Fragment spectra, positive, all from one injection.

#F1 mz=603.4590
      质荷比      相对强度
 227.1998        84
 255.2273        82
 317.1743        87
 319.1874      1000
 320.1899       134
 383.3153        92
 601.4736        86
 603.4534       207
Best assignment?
Ion formula probably C35H64NaO6+. Observed at 693 s.
Structure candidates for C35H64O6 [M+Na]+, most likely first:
  Longifolicin, CCCCCCCCCCCCCCC(O)C1CCC(C(O)CCC(O)CCCCCCCC2=CC(C)OC2=O)O1: 4%
  Murisolin, CCCCCCCCCCCCC(O)C1CCC(C(O)CCCCCCCCCCC(O)CC2=CC(C)OC2=O)O1: 4%
  Corossoline, CCCCCCCCCCCCC(O)C1CCC(C(O)CCCCC(O)CCCCCCCC2=CC(C)OC2=O)O1: 3%
  other: 89%
Assigned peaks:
  603.4534 C35H64NaO6+ (precursor)
  383.3153 C23H43O4+
  319.1874 C17H28NaO4+
  227.1998 C14H27O2+

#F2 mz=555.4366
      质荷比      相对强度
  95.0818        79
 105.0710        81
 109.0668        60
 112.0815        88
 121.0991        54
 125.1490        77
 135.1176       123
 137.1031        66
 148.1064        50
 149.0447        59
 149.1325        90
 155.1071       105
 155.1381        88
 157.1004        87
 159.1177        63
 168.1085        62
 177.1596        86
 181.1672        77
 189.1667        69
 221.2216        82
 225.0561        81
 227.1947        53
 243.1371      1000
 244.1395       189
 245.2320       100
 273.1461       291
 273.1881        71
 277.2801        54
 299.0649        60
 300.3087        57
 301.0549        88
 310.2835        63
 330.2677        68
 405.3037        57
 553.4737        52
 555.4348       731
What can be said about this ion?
Ion formula probably C31H59N2O6+. This scan alone may not settle the call. Observed at 698 s.
Structure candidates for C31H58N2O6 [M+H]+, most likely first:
  CCCCCCCCCCCCCCCC(=O)NC(CCC(=O)NCCCCCC(=O)O)C(=O)OC(C)(C)C: 15%
  CCCCCCCCCCCCCCCC(=O)NC(CCC(=O)NC(CCCC)C(=O)O)C(=O)OC(C)(C)C: 12%
  other: 73%
Assigned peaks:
  555.4348 C31H59N2O6+ (precursor)
  243.1371 C16H19O2+
  177.1596 C8H21N2O2+
  157.1004 C12H13+
  155.1071 C9H15O2+
  149.1325 C11H17+
  149.0447 C5H9O5+

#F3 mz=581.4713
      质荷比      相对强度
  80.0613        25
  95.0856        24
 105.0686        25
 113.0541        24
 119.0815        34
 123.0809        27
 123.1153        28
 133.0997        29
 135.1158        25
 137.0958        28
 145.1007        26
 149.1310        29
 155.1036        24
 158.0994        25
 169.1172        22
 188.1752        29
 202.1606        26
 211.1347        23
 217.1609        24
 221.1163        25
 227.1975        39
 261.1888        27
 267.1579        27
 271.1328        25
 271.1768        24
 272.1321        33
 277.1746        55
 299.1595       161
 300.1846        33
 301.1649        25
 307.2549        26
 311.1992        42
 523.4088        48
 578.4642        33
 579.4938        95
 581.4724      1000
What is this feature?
Small ions: 145.1007 C11H13+, 137.0958 C9H13O+, 135.1158 C10H15+, 123.0809 C8H11O+, 119.0815 C4H11N2O2+, 95.0856 C7H11+. Observed at 690 s.

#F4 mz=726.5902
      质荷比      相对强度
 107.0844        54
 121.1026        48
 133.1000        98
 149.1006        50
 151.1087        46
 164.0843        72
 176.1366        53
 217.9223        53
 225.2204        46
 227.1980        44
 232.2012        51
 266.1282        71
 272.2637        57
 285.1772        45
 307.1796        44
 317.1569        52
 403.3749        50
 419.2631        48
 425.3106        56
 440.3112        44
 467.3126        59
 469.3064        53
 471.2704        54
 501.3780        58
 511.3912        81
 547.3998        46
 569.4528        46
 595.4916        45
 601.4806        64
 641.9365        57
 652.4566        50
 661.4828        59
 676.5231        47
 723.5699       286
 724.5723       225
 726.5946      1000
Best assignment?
Small ions: 133.1000 C10H13+, 107.0844 C8H11+. Observed at 691 s.

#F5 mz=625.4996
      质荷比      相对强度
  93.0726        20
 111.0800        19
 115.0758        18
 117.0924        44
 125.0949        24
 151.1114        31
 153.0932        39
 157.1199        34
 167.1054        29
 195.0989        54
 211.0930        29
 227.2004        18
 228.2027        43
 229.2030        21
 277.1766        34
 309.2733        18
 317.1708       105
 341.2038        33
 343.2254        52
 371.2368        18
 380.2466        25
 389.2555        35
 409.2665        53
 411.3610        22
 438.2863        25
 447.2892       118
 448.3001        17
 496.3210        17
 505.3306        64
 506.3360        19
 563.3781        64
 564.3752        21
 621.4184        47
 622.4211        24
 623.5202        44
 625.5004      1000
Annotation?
Ion formula probably C35H70NaO7+. This ion alone may not settle the call. Observed at 693 s.

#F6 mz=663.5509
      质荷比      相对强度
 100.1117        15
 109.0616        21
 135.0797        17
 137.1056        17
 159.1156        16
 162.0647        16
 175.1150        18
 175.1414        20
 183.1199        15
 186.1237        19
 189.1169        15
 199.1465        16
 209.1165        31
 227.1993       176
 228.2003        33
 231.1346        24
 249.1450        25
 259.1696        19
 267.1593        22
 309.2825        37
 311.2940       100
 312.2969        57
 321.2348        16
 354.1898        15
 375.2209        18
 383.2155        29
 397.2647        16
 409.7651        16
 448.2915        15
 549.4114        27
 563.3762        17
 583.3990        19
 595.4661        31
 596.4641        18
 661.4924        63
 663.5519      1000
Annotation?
Ion formula probably C41H75O6+. This scan alone may not settle the call. Observed at 703 s.

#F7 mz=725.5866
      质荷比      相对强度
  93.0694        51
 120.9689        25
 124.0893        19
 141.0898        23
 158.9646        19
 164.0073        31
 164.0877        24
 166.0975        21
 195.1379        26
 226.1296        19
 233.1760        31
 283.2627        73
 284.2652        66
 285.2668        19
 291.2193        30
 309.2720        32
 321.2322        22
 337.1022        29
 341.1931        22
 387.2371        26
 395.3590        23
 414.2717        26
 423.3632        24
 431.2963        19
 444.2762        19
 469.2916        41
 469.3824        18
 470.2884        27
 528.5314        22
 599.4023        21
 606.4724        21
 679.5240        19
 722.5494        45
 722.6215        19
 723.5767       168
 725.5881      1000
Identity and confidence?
Ion formula probably C41H82NaO8+. This ion alone may not settle the call. Observed at 689 s.

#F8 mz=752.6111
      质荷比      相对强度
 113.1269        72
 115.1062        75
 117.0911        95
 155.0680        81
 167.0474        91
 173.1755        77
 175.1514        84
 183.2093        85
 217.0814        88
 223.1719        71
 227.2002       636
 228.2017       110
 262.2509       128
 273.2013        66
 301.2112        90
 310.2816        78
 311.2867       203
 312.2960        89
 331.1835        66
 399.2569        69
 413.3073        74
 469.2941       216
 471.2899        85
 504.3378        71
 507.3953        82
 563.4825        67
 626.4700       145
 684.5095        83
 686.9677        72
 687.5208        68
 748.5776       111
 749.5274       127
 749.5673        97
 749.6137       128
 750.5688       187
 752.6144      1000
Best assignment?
Small ions: 173.1755 C8H21N4+, 117.0911 C6H13O2+. Observed at 690 s.

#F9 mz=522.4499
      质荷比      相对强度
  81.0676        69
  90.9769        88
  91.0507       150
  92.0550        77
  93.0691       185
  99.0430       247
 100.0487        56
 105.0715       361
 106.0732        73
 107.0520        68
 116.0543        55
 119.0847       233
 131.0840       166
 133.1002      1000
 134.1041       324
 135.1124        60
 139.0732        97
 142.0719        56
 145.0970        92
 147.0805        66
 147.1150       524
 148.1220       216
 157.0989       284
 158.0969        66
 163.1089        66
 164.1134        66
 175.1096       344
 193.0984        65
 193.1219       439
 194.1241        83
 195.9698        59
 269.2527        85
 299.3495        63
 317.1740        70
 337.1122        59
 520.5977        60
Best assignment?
Ion formula probably C32H60NO4+. This scan alone may not settle the call. Observed at 689 s.

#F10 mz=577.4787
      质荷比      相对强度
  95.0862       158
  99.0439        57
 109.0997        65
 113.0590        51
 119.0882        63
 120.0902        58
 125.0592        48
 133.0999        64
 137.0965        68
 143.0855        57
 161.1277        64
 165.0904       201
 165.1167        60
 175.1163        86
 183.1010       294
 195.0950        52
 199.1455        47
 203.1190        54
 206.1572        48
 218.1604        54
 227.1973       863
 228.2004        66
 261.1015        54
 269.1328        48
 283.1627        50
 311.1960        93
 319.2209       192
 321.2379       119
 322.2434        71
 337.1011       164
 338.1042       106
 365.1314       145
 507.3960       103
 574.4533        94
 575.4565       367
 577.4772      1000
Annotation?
Small ions: 143.0855 C11H11+, 137.0965 C9H13O+, 99.0439 C5H7O2+. Observed at 688 s.

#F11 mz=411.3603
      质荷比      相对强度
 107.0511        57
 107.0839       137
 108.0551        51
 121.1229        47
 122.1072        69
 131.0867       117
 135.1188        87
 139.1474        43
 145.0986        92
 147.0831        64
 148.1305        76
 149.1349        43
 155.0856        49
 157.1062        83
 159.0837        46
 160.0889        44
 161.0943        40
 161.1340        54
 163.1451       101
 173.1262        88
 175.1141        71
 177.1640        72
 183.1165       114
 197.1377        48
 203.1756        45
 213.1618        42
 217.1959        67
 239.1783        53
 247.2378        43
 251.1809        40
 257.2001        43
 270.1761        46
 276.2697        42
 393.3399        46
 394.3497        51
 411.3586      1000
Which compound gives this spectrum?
Ion formula probably C29H47O+. This scan alone may not settle the call. Observed at 703 s.

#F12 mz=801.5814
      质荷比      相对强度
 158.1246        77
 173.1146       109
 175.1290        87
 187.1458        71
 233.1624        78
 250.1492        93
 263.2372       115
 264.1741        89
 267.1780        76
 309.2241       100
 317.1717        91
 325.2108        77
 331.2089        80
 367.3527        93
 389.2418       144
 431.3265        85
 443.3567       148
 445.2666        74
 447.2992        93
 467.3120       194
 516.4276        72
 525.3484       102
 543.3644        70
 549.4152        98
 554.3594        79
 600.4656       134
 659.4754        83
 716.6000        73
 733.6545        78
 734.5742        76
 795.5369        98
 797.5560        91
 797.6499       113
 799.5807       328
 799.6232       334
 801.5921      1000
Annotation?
Unknown. Observed at 689 s.

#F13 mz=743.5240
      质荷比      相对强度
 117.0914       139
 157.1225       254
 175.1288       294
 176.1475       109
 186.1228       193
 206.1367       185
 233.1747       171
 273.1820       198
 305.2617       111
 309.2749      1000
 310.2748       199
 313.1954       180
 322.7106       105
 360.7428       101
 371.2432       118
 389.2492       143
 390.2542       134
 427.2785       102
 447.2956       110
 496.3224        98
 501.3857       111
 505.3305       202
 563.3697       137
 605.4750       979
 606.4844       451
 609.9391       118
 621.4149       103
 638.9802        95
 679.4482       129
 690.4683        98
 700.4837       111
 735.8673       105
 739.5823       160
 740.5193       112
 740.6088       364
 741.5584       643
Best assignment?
Small ions: 157.1225 C9H17O2+, 117.0914 C6H13O2+. Observed at 685 s.

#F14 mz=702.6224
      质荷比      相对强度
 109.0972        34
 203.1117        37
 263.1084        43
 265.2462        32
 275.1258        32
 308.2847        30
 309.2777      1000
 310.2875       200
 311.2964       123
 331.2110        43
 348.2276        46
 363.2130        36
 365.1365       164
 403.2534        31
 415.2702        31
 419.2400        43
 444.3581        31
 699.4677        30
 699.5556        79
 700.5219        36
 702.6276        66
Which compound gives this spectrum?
Ion formula probably C41H84NO7+. Observed at 694 s.
Assigned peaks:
  702.6276 C41H84NO7+ (precursor)
  331.2110 C17H31O6+
  309.2777 C20H37O2+

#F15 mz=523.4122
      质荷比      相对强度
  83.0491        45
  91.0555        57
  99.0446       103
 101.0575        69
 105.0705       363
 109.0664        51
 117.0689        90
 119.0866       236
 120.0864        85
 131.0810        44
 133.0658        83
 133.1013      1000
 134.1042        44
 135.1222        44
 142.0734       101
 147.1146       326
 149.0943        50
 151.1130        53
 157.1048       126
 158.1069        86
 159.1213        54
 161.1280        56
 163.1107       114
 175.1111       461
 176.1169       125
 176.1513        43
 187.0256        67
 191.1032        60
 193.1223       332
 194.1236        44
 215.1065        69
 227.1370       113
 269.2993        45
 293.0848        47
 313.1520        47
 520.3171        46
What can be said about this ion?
Small ions: 161.1280 C7H17N2O2+, 133.1013 C10H13+, 117.0689 C9H9+, 99.0446 C5H7O2+. Observed at 688 s.

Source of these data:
Sample origin: Homo sapiens
Acquired on: maXis
Study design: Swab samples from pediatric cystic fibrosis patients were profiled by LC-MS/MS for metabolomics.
Method: maXis LC-MS/MS
Clinical group: pediatric cystic fibrosis
Study: Pediatric CF samples
